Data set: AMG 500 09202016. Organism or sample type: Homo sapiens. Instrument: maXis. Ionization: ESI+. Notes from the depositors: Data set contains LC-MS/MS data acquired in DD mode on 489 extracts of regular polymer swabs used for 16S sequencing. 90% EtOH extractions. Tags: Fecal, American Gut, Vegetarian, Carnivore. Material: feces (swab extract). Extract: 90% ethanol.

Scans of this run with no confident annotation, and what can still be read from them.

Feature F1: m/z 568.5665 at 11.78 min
97.1009 104 C7H13+
265.2518 277
266.2528 132
283.2640 124 C18H35O2+
284.2963 387 C18H38NO+
285.2975 104
302.3057 108 C18H40NO2+
550.5564 999 C36H72NO2+ (H2O lost)
551.5613 395
568.5623 427
-> Probably Cer 36:0;O2, C36H73NO3, as [M+H]+. Estimated probability 0.89.

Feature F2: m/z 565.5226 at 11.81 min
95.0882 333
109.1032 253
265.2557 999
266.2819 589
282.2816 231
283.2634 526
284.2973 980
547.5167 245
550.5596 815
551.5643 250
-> Ion formula C36H69O4+; adduct and structure open. This scan alone may not settle the call. Some main peaks are unassigned, so the spectrum may be mixed.

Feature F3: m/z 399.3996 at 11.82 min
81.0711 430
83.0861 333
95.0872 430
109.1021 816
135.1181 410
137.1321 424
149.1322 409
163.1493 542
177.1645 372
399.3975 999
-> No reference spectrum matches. Tentative formulas, best first: C29H51+, score 0.55. Under C29H51+: fragments: 177.1645 C13H21+, 163.1493 C12H19+, 135.1181 C10H15+, 109.1021 C8H13+, 83.0861 C6H11+, 81.0711 C6H9+.

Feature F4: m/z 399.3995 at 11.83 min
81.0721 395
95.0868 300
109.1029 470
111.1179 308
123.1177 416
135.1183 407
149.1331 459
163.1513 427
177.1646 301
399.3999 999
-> Ion formula C29H51+; adduct and structure open.

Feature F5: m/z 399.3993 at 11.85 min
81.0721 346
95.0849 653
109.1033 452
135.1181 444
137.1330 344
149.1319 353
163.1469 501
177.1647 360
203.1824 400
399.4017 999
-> Ion formula C29H51+; adduct and structure open. This scan alone may not settle the call.

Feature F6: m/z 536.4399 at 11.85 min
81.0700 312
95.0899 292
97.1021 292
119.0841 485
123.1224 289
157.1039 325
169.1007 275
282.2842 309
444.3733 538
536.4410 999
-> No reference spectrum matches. Formula: undetermined. By mass alone: 97.1021 C7H13+, 81.0700 C6H9+.

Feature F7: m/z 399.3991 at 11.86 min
81.0712 410 C6H9+
109.1020 332 C8H13+
121.1016 391 C9H13+
135.1165 466
137.1321 402
149.1341 476 C11H17+
163.1482 588 C12H19+
177.1650 337 C13H21+
397.3808 317
399.4023 999 precursor
-> Tentative composition C29H51+. Estimated probability 0.85.

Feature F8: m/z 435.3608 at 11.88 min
94.0650 113
98.9849 999 H4O4P+
116.9973 285
119.0859 99 C9H11+
120.0110 117
123.1165 96
139.1493 90 C10H19+
166.0625 80
191.1790 87
379.1986 117
-> Tentatively Tris(2-ethylhexyl)phosphate, CCCCC(CC)COP(=O)(OCC(CC)CCCC)OCC(CC)CCCC (C24H51O4P, [M+H]+). Estimated probability 0.58.
Possible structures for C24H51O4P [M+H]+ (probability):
  Tris(2-ethylhexyl)phosphate, CCCCC(CC)COP(=O)(OCC(CC)CCCC)OCC(CC)CCCC, p=0.58
  didodecyl hydrogen phosphate, CCCCCCCCCCCCOP(=O)(O)OCCCCCCCCCCCC, p=0.06
  none of these, p=0.36

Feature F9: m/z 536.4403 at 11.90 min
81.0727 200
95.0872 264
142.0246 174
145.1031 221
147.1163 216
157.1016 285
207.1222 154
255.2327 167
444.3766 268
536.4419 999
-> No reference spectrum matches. Formula: undetermined. By mass alone: 157.1016 C12H13+.

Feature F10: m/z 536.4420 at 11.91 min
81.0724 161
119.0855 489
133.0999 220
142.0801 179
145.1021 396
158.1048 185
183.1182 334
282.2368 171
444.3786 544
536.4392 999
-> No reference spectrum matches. Formula: undetermined. By mass alone: 145.1021 C11H13+, 119.0855 C9H11+.

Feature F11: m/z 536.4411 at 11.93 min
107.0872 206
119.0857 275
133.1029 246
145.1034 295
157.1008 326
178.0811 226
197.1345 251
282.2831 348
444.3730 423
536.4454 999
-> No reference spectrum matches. Formula: undetermined. By mass alone: 119.0857 C9H11+.

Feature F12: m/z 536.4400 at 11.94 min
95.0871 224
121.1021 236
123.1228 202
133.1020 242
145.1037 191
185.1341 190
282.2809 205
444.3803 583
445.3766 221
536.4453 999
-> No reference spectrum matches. Formula: undetermined. Losses from the precursor: C3H9NO2 to 445.3766. By mass alone: 133.1020 C10H13+, 121.1021 C9H13+.

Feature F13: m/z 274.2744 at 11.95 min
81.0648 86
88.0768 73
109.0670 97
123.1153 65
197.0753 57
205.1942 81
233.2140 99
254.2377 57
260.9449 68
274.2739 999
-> Tentative composition C16H36NO2+.

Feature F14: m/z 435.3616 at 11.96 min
98.9849 999 H4O4P+
116.9953 320
119.0005 63
122.0329 67
166.0752 63
178.0499 63
181.0889 57
392.7368 64
416.3852 54
433.4220 58
-> [M+H]+ of C24H51O4P; a weak lead is Tris(2-ethylhexyl)phosphate, CCCCC(CC)COP(=O)(OCC(CC)CCCC)OCC(CC)CCCC or something close to it. Estimated probability 0.56.
Possible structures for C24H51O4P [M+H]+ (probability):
  Tris(2-ethylhexyl)phosphate, CCCCC(CC)COP(=O)(OCC(CC)CCCC)OCC(CC)CCCC, p=0.35
  trioctyl phosphate, CCCCCCCCOP(=O)(OCCCCCCCC)OCCCCCCCC, p=0.05
  didodecyl hydrogen phosphate, CCCCCCCCCCCCOP(=O)(O)OCCCCCCCCCCCC, p=0.04
  none of these, p=0.56

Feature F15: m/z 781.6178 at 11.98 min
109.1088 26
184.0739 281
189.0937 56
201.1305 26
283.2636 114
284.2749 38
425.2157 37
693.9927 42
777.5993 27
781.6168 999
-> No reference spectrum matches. Formula: undetermined.

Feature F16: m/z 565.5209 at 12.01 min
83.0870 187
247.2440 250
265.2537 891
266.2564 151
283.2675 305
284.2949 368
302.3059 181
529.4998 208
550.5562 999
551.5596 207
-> Ion formula C36H69O4+; adduct and structure open. This scan alone may not settle the call. Some main peaks are unassigned, so the spectrum may be mixed.

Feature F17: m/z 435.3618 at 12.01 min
98.9855 999 H4O4P+
116.9964 200
120.0089 73
149.1054 99
159.1161 72
212.1297 69
370.2881 92
395.3520 63
398.3859 89
433.3492 69
-> C24H52O4P+; most likely C24H51O4P as [M+H]+. No structure assigned. Likely class: Organic phosphoric acids and derivatives. Estimated probability 0.86.
Possible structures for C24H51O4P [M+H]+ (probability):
  Tris(2-ethylhexyl)phosphate, CCCCC(CC)COP(=O)(OCC(CC)CCCC)OCC(CC)CCCC, p=0.35
  didodecyl hydrogen phosphate, CCCCCCCCCCCCOP(=O)(O)OCCCCCCCCCCCC, p=0.04
  trioctyl phosphate, CCCCCCCCOP(=O)(OCCCCCCCC)OCCCCCCCC, p=0.03
  none of these, p=0.58

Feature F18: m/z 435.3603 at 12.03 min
95.0636 60
97.1039 60
98.9850 999 H4O4P+
109.0993 53
116.9962 174
147.1159 56
177.1651 70 C13H21+
205.1069 57
221.1341 62
405.3802 80
-> [M+H]+ of C24H51O4P; a weak lead is Tris(2-ethylhexyl)phosphate, CCCCC(CC)COP(=O)(OCC(CC)CCCC)OCC(CC)CCCC or something close to it. Estimated probability 0.56.
Possible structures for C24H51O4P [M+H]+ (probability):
  Tris(2-ethylhexyl)phosphate, CCCCC(CC)COP(=O)(OCC(CC)CCCC)OCC(CC)CCCC, p=0.35
  didodecyl hydrogen phosphate, CCCCCCCCCCCCOP(=O)(O)OCCCCCCCCCCCC, p=0.04
  trioctyl phosphate, CCCCCCCCOP(=O)(OCCCCCCCC)OCCCCCCCC, p=0.04
  none of these, p=0.57

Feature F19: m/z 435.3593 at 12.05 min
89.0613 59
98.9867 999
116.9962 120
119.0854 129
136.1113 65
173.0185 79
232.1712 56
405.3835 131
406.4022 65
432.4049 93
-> Tentative composition C24H52O4P+. This scan alone may not settle the call. Some main peaks are unassigned, so the spectrum may be mixed.

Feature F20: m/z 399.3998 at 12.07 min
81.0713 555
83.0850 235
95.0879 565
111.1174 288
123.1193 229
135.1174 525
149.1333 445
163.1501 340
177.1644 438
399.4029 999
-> Tentative composition C29H51+. This scan alone may not settle the call.

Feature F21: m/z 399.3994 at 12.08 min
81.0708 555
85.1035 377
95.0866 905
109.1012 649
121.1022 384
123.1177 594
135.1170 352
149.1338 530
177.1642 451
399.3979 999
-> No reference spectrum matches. Tentative formulas, best first: C29H51+, score 0.81. Under C29H51+: assigned ions: 177.1642 C13H21+, 149.1338 C11H17+, 135.1170 C10H15+, 123.1177 C9H15+, 121.1022 C9H13+, 109.1012 C8H13+, 95.0866 C7H11+, 81.0708 C6H9+.

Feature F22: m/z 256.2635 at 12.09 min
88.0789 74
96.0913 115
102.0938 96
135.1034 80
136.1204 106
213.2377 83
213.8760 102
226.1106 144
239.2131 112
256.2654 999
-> Ion formula C16H34NO+; adduct and structure open. This scan alone may not settle the call.

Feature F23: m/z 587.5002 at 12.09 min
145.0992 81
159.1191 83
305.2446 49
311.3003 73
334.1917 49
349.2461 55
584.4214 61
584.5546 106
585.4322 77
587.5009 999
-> Tentative composition C36H68NaO4+. This ion alone may not settle the call.

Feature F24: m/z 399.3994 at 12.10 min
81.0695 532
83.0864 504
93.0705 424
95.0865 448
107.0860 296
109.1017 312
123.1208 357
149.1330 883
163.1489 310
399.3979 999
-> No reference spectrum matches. Tentative formulas, best first: C29H51+, score 0.63. Under C29H51+: fragments: 163.1489 C12H19+, 149.1330 C11H17+, 109.1017 C8H13+, 107.0860 C8H11+, 95.0865 C7H11+, 93.0705 C7H9+, 83.0864 C6H11+, 81.0695 C6H9+.

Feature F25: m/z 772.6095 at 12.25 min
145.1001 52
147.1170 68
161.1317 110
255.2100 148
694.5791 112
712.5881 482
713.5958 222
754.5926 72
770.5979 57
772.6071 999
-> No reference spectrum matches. Formula: undetermined. Losses from the precursor: C2H4O2 to 712.5881. By mass alone: 147.1170 C11H15+.

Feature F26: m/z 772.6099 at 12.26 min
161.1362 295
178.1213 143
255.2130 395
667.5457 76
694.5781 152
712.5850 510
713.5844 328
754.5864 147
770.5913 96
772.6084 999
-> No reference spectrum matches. Formula: undetermined.

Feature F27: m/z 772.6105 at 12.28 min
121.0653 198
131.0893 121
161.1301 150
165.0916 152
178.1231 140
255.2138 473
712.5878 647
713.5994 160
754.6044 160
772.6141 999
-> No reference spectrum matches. Formula: undetermined. Losses from the precursor: H2O to 754.6044.

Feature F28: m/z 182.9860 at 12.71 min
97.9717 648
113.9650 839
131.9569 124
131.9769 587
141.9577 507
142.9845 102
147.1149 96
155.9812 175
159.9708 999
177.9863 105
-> Reads as inorganic or metal-containing ion. Estimated probability 0.80.

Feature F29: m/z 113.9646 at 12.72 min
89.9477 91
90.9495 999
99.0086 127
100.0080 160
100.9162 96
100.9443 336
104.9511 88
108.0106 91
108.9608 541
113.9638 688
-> Reads as inorganic or metal-containing ion. Estimated probability 0.80.

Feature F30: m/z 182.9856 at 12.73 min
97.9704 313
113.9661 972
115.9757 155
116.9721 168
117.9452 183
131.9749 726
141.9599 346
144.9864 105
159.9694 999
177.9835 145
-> Reads as inorganic or metal-containing ion. Estimated probability 0.80.

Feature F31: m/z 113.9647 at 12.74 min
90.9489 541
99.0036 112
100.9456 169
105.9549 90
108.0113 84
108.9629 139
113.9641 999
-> Reads as inorganic or metal-containing ion. Estimated probability 0.80.

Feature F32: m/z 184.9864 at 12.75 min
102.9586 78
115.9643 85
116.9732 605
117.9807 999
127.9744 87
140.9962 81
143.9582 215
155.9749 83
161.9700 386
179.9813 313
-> Reads as inorganic or metal-containing ion. Estimated probability 0.80.

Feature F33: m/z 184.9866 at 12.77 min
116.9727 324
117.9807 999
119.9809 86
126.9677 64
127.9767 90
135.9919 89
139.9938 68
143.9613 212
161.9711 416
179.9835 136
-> Reads as inorganic or metal-containing ion. Estimated probability 0.80.

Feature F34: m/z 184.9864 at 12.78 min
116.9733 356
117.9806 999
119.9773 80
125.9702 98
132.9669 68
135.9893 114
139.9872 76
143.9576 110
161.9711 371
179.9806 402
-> Reads as inorganic or metal-containing ion. Estimated probability 0.80.
